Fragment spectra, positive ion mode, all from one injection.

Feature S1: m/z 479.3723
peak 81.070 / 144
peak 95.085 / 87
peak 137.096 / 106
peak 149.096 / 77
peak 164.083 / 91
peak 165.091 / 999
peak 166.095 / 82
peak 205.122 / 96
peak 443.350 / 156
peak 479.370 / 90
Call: [M+H]+ of C29H50O5; a weak lead is Cc1c(C)c2c(c(C)c1O)CCC(C)(CCCC(C)CCCC(C)(O)CCC(O)C(C)(C)O)O2 or something close to it. Class: Prenol lipids. (p = 0.51). It comes off at 489 s.
Peak formulas, by exact mass: 81.070 C6H9+; 95.085 C7H11+; 137.096 C9H13O+; 149.096 C10H13O+; 165.091 C10H13O2+; 205.122 C13H17O2+; 443.350 C29H47O3+ loss of 2 H2O; 479.370 C29H51O5+ (precursor)
Chance of each structure for C29H50O5 [M+H]+: 11% Cc1c(C)c2c(c(C)c1O)CCC(C)(CCCC(C)CCCC(C)(O)CCC(O)C(C)(C)O)O2; 6% CCC(O)C(O)CCC(C)(O)CCCC(C)CCCC1(C)CCc2c(C)c(O)c(C)c(C)c2O1; 4% Cc1c(C)c2c(c(C)c1O)CCC(C)(CCCC(CO)CCCC(CO)CCCC(C)CO)O2; 79% none of these

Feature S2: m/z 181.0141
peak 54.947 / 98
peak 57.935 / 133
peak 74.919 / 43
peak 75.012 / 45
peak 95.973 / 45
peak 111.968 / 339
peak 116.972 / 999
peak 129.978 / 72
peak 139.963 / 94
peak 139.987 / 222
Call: Likely inorganic or metal-containing ion. (p = 0.80). It comes off at 461 s.

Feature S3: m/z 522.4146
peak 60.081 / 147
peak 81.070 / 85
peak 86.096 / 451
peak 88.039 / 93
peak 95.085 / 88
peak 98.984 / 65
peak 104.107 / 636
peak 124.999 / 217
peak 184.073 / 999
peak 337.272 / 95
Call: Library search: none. Formula: undetermined. By mass alone: 104.107 C5H14NO+, 95.085 C7H11+, 88.039 C3H6NO2+, 86.096 C5H12N+, 81.070 C6H9+, 60.081 C3H10N+. Commonly read as 104.107 (choline), though other structures fit. It comes off at 466 s.

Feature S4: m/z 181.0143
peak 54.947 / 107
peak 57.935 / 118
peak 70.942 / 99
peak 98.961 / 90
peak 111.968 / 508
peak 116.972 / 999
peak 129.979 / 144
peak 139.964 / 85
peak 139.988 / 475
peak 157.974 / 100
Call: Likely inorganic or metal-containing ion. (p = 0.80). It comes off at 489 s.

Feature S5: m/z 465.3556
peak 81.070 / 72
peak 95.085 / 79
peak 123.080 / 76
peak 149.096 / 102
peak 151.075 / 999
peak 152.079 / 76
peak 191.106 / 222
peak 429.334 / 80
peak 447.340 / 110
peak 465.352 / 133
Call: Likely formula C28H48O5 ([M+H]+, ion C28H49O5+). Class: Prenol lipids. (p = 0.88). It comes off at 472 s.
Peak formulas, by exact mass: 81.070 C6H9+; 95.085 C7H11+; 123.080 C8H11O+; 149.096 C10H13O+; 151.075 C9H11O2+; 191.106 C12H15O2+; 429.334 C28H45O3+ loss of 2 H2O; 465.352 C28H49O5+ (precursor)
Chance of each structure for C28H48O5 [M+H]+: 13% Cc1c(O)cc2c(c1C)OC(C)(CCCC(C)CCCC(C)(O)CCC(O)C(C)(C)O)CC2 (in silico); 3% Cc1cc(O)c(C)c(CCC(C)(O)CCCC(C)CCCC(C)CCCC(C)C(=O)O)c1O (in silico); 84% none of these

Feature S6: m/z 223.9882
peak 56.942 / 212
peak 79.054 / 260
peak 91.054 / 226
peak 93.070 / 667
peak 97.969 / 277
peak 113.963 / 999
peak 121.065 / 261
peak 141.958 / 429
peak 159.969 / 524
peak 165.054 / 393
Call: Likely inorganic or metal-containing ion. (p = 0.80). It comes off at 475 s.

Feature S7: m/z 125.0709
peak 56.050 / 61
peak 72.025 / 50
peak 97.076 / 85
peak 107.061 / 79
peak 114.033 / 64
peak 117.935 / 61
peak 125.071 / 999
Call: Likely formula C6H8N2O ([M+H]+, ion C6H9N2O+). (p = 0.85). It comes off at 505 s.
Peak formulas, by exact mass: 56.050 C3H6N+ loss of C3H3NO; 97.076 C5H9N2+ loss of CO; 107.061 C6H7N2+ loss of H2O; 125.071 C6H9N2O+ (precursor)
Chance of each structure for C6H8N2O [M+H]+: 16% 2,6-dimethyl-2H-pyrazin-5-one, CC1=NC(C)C=NC1=O; 7% 1-ethenyl-3-methylimidazol-2-one, C=Cn1ccn(C)c1=O; 77% none of these

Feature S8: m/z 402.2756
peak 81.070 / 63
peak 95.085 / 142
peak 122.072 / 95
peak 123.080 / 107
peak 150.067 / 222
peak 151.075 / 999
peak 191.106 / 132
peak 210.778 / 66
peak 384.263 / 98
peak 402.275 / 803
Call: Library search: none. Ranked ion formulas (unconfirmed): C23H36N3O3+ (score 0.68, explains 83%). Top candidate: [M+H]+ of C23H35N3O3. Assuming C23H36N3O3+: main product ions: 384.263 C23H34N3O2+, 191.106 C12H15O2+, 151.075 C9H11O2+, 123.080 C8H11O+, 95.085 C7H11+, 81.070 C6H9+. It comes off at 483 s.

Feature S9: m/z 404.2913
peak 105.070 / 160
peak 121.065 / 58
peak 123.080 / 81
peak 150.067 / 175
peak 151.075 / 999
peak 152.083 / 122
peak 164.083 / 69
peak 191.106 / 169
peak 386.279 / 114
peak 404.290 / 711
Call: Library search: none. Ranked ion formulas (unconfirmed): C23H38N3O3+ (score 0.78, explains 100%). Top candidate: [M+H]+ of C23H37N3O3. Assuming C23H38N3O3+: assigned ions: 386.279 C23H36N3O2+, 191.106 C12H15O2+, 151.075 C9H11O2+, 150.067 C7H8N3O+, 123.080 C8H11O+, 121.065 C8H9O+, 105.070 C8H9+. It comes off at 494 s.

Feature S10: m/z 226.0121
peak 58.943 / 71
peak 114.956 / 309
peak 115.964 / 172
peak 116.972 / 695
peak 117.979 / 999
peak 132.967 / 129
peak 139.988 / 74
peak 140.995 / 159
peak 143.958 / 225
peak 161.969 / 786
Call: Likely inorganic or metal-containing ion. (p = 0.80). It comes off at 499 s.

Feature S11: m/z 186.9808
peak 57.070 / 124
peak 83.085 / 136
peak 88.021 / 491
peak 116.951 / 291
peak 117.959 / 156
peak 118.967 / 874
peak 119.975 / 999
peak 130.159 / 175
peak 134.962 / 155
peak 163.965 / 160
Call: Likely inorganic or metal-containing ion. (p = 0.80). It comes off at 475 s.

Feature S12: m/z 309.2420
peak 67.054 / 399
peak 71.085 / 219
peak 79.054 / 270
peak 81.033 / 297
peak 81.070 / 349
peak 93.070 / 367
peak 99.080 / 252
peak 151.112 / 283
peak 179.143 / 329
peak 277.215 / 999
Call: Tentatively the lipid FA 18:3;O methyl ester (C19H32O3, [M+H]+). (p = 0.63). It comes off at 502 s.
Peak formulas, by exact mass: 67.054 C5H7+; 71.085 C5H11+; 79.054 C6H7+; 81.033 C5H5O+; 81.070 C6H9+; 93.070 C7H9+; 99.080 C6H11O+; 151.112 C10H15O+; 179.143 C12H19O+; 277.215 C18H29O2+ loss of CH4O

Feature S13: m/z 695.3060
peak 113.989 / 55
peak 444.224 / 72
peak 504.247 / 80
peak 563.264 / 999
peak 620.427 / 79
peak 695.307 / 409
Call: Best ion formula, uncertain: C39H43N4O8+. (p = 0.53). It comes off at 487 s.
Peak formulas, by exact mass: 504.247 C29H34N3O5+; 563.264 C34H35N4O4+; 695.307 C39H43N4O8+ (precursor)
Chance of each structure for C39H42N4O8 [M+H]+: 40% C=Cc1c(C)c2cc3[nH]c(cc4nc(cc5nc(cc1[nH]2)C(C)=C5CCC(=O)OC1OC(CO)C(O)C1O)C(CCC(=O)O)=C4C)c(C)c3C=C; 60% none of these

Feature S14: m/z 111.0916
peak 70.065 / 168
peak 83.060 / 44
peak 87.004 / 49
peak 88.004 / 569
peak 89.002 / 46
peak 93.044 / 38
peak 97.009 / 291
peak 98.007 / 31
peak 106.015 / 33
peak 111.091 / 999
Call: The ion is C6H11N2+. Another ion of the same compound would help confirm this. It comes off at 467 s.

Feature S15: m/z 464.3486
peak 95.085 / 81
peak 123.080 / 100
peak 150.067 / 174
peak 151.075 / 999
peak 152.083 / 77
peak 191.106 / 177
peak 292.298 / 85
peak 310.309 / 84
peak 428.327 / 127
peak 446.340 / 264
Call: Best ion formula, uncertain: C24H51NO5P+. Another ion of the same compound would help confirm this. (p = 0.69). It comes off at 475 s.
Peak formulas, by exact mass: 95.085 C7H11+; 123.080 C8H11O+; 151.075 C9H11O2+; 191.106 C12H15O2+; 292.298 C20H38N+; 310.309 C20H40NO+; 428.327 C24H47NO3P+ loss of 2 H2O; 446.340 C24H49NO4P+ loss of H2O

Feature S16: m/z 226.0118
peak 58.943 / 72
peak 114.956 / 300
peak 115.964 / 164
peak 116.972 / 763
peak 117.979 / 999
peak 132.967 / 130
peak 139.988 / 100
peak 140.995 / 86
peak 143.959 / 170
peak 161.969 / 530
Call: Likely inorganic or metal-containing ion. (p = 0.80). It comes off at 471 s.

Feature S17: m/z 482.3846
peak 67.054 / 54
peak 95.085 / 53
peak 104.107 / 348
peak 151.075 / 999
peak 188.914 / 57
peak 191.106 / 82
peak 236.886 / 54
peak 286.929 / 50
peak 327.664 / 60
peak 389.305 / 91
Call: Best ion formula, uncertain: C28H52NO5+. This scan alone may not settle the call. (p = 0.90). It comes off at 477 s.
Peak formulas, by exact mass: 67.054 C5H7+; 95.085 C7H11+; 151.075 C9H11O2+; 191.106 C12H15O2+; 389.305 C25H41O3+ loss of C3H11NO2

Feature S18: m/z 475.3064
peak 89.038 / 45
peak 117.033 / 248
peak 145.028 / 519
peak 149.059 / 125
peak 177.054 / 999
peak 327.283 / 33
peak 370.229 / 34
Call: [M+H]+ of C28H42O6; a weak lead is COc1cc(C=CC(=O)OCCCCCCCCC=CCCCCCCCC(=O)O)ccc1O or something close to it. Class: Cinnamic acids and derivatives. (p = 0.51). It comes off at 502 s.
Peak formulas, by exact mass: 89.038 C7H5+; 117.033 C8H5O+; 145.028 C9H5O2+; 149.059 C9H9O2+; 177.054 C10H9O3+
Chance of each structure for C28H42O6 [M+H]+: 24% COc1cc(C=CC(=O)OCCCCCCCCC=CCCCCCCCC(=O)O)ccc1O; 12% COC(=O)C=CCCCCCCCCCCCCCCOC(=O)C=Cc1ccc(O)c(OC)c1; 7% CCCCCCC(CC=CCCCCCCCC(=O)O)OC(=O)C=Cc1ccc(O)c(OC)c1; 57% none of these

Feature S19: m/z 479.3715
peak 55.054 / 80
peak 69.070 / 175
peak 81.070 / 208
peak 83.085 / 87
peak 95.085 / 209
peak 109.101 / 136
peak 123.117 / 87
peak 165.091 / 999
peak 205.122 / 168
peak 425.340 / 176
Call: [M+H]+ of C29H50O5; a weak lead is Cc1c(C)c2c(c(C)c1O)CCC(C)(CCCC(C)CCCC(C)(O)CCC(O)C(C)(C)O)O2 or something close to it. Class: Prenol lipids. (p = 0.51). It comes off at 463 s.
Peak formulas, by exact mass: 55.054 C4H7+; 69.070 C5H9+; 81.070 C6H9+; 83.085 C6H11+; 95.085 C7H11+; 109.101 C8H13+; 123.117 C9H15+; 165.091 C10H13O2+; 205.122 C13H17O2+; 425.340 C29H45O2+ loss of 3 H2O
Chance of each structure for C29H50O5 [M+H]+: 12% Cc1c(C)c2c(c(C)c1O)CCC(C)(CCCC(C)CCCC(C)(O)CCC(O)C(C)(C)O)O2; 6% CCC(O)C(O)CCC(C)(O)CCCC(C)CCCC1(C)CCc2c(C)c(O)c(C)c(C)c2O1; 4% Cc1c(C)c2c(c(C)c1O)CCC(C)(CCCC(CO)CCCC(CO)CCCC(C)CO)O2; 78% none of these

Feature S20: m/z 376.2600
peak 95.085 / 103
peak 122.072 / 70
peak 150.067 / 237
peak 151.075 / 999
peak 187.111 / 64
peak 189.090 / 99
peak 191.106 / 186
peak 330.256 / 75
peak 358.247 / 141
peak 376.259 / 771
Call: Likely formula C21H33N3O3 ([M+H]+, ion C21H34N3O3+). (p = 0.71). It comes off at 464 s.
Peak formulas, by exact mass: 95.085 C7H11+; 150.067 C9H10O2+•; 151.075 C9H11O2+; 187.111 C13H15O+; 189.090 C12H13O2+; 191.106 C12H15O2+; 358.247 C21H32N3O2+ loss of H2O; 376.259 C21H34N3O3+ (precursor)

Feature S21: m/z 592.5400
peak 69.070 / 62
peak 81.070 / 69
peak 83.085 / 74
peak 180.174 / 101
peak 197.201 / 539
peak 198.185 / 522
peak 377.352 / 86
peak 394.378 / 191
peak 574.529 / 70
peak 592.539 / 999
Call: [M+H]+ of C36H69N3O3; best candidate, uncertain: 1,14,27-triazacyclononatriacontane-2,15,28-trione, O=C1CCCCCCCCCCCNC(=O)CCCCCCCCCCCNC(=O)CCCCCCCCCCCN1. (p = 0.51). It comes off at 469 s.
Peak formulas, by exact mass: 69.070 C5H9+; 81.070 C6H9+; 83.085 C6H11+; 180.174 C12H22N+; 197.201 C12H25N2+; 198.185 C12H24NO+; 377.352 C24H45N2O+; 394.378 C24H48N3O+; 574.529 C36H68N3O2+ loss of H2O; 592.539 C36H70N3O3+ (precursor)
Chance of each structure for C36H69N3O3 [M+H]+: 51% 1,14,27-triazacyclononatriacontane-2,15,28-trione, O=C1CCCCCCCCCCCNC(=O)CCCCCCCCCCCNC(=O)CCCCCCCCCCCN1; 49% none of these

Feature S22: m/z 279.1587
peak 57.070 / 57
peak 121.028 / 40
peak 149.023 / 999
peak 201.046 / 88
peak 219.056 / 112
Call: Likely Dibutyl phthalate, CCCCOC(=O)c1ccccc1C(=O)OCCCC or a close isomer (C16H22O4, [M+H]+). Class: Benzene and substituted derivatives. (p = 0.82). It comes off at 466 s.
Peak formulas, by exact mass: 57.070 C4H9+; 121.028 C7H5O2+; 149.023 C8H5O3+
Chance of each structure for C16H22O4 [M+H]+: 82% Dibutyl phthalate, CCCCOC(=O)c1ccccc1C(=O)OCCCC; 6% Diisobutyl phthalate, CC(C)COC(=O)c1ccccc1C(=O)OCC(C)C; 12% none of these

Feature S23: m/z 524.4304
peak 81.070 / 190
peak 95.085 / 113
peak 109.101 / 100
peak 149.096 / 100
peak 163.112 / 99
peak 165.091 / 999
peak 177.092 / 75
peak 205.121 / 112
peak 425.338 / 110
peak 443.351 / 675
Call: Likely formula C31H54O5 ([M+NH4]+, ion C31H58NO5+). Class: Prenol lipids. (p = 0.88). It comes off at 488 s.
Peak formulas, by exact mass: 81.070 C6H9+; 95.085 C7H11+; 109.101 C8H13+; 149.096 C10H13O+; 163.112 C11H15O+; 165.091 C10H13O2+; 205.121 C13H17O2+; 443.351 C29H47O3+ loss of C2H11NO2

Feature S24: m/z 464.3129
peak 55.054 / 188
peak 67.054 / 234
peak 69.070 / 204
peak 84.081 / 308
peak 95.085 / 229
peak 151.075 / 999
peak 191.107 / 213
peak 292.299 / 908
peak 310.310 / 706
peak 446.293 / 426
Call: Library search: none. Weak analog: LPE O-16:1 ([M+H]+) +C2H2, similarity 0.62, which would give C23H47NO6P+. Ranked ion formulas (unconfirmed): C23H47NO6P+ (score 0.42, explains 86%). By mass alone: 95.085 C7H11+, 84.081 C5H10N+, 69.070 C5H9+, 67.054 C5H7+, 55.054 C4H7+. Commonly read as 84.081 (lysine or pipecolate immonium), though other structures fit. It comes off at 477 s.

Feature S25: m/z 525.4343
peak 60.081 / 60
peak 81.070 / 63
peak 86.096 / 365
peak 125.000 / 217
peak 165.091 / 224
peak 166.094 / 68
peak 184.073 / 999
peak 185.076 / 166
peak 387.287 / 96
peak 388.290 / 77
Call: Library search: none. Formula: undetermined. By mass alone: 86.096 C5H12N+, 81.070 C6H9+, 60.081 C3H10N+. It comes off at 491 s.

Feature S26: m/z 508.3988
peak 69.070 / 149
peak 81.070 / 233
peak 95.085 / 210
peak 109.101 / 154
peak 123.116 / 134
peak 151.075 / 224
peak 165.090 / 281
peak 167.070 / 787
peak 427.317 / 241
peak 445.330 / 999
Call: Best ion formula, uncertain: C30H54NO5+. This scan alone may not settle the call. (p = 0.89). It comes off at 489 s.
Peak formulas, by exact mass: 69.070 C5H9+; 81.070 C6H9+; 95.085 C7H11+; 109.101 C8H13+; 123.116 C9H15+; 151.075 C9H11O2+; 165.090 C10H13O2+; 167.070 C9H11O3+; 445.330 C28H45O4+ loss of C2H9NO

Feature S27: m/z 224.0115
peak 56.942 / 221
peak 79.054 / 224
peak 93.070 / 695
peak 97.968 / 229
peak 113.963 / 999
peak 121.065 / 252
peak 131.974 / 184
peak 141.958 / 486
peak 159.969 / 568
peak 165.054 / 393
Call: Likely inorganic or metal-containing ion. (p = 0.80). It comes off at 480 s.

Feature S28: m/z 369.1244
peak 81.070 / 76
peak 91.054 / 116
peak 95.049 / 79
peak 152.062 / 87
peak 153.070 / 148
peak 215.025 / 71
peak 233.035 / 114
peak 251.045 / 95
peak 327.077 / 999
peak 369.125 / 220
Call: [M+H]+ of C21H21O4P; a weak lead is diphenyl (4-propan-2-ylphenyl) phosphate, CC(C)c1ccc(OP(=O)(Oc2ccccc2)Oc2ccccc2)cc1 or something close to it. Class: Organic phosphoric acids and derivatives. (p = 0.50). It comes off at 481 s.
Peak formulas, by exact mass: 81.070 C6H9+; 91.054 C7H7+; 95.049 C6H7O+; 153.070 C12H9+; 233.035 C12H10O3P+; 251.045 C12H12O4P+; 327.077 C18H16O4P+ loss of C3H6; 369.125 C21H22O4P+ (precursor)
Chance of each structure for C21H21O4P [M+H]+: 30% 2-Isopropylphenyl diphenyl phosphate, CC(C)c1ccccc1OP(=O)(Oc1ccccc1)Oc1ccccc1; 19% diphenyl (4-propan-2-ylphenyl) phosphate, CC(C)c1ccc(OP(=O)(Oc2ccccc2)Oc2ccccc2)cc1; 3% diphenyl (3-propan-2-ylphenyl) phosphate, CC(C)c1cccc(OP(=O)(Oc2ccccc2)Oc2ccccc2)c1; 48% none of these

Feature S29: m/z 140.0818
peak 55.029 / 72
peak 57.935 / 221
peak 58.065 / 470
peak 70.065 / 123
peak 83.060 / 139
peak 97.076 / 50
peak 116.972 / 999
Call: Likely formula C6H9N3O ([M+H]+, ion C6H10N3O+). Much of the strong signal is not assigned to this ion. It comes off at 470 s.

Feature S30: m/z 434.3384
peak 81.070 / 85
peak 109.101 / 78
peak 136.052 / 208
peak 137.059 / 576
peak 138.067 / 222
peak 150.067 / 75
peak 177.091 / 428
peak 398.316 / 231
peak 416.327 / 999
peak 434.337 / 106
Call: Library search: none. Ranked ion formulas (unconfirmed): C25H44N3O3+ (score 0.74, explains 100%). Top candidate: [M+H]+ of C25H43N3O3. Assuming C25H44N3O3+: fragments: 416.327 C25H42N3O2+, 398.316 C25H40N3O+, 177.091 C11H13O2+, 137.059 C8H9O2+, 109.101 C8H13+, 81.070 C6H9+. Losses from the precursor: H2O to 416.327, 2 H2O to 398.316. It comes off at 494 s.

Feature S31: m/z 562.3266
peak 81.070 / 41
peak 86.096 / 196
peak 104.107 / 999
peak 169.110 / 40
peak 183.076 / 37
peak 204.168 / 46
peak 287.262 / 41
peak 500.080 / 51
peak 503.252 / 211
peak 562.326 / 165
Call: Tentatively the lipid LPC 18:0 (C26H54NO7P, [M+K]+). (p = 0.56). It comes off at 497 s.
Peak formulas, by exact mass: 81.070 C6H9+; 86.096 C5H12N+; 104.107 C5H14NO+; 503.252 C23H45KO7P+ loss of C3H9N; 562.326 C26H54KNO7P+ (precursor)

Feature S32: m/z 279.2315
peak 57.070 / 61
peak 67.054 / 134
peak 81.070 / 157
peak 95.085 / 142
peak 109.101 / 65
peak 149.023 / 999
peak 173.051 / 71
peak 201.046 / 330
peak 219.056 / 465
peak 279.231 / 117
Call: The ion is C18H31O2+. Much of the strong signal is not assigned to this ion. It comes off at 474 s.

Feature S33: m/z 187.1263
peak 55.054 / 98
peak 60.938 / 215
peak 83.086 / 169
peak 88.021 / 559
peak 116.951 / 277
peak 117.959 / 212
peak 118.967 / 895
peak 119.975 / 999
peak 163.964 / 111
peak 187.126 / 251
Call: The ion is C9H19N2S+. This scan alone may not settle the call. Much of the strong signal is not assigned to this ion. It comes off at 482 s.

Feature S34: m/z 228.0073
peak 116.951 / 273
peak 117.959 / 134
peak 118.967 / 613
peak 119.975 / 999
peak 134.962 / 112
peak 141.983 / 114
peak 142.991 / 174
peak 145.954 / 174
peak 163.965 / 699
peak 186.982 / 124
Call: Likely inorganic or metal-containing ion. (p = 0.80). It comes off at 482 s.

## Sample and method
Organism or sample type: Mus musculus
Acquired on: Q Exactive
Dataset: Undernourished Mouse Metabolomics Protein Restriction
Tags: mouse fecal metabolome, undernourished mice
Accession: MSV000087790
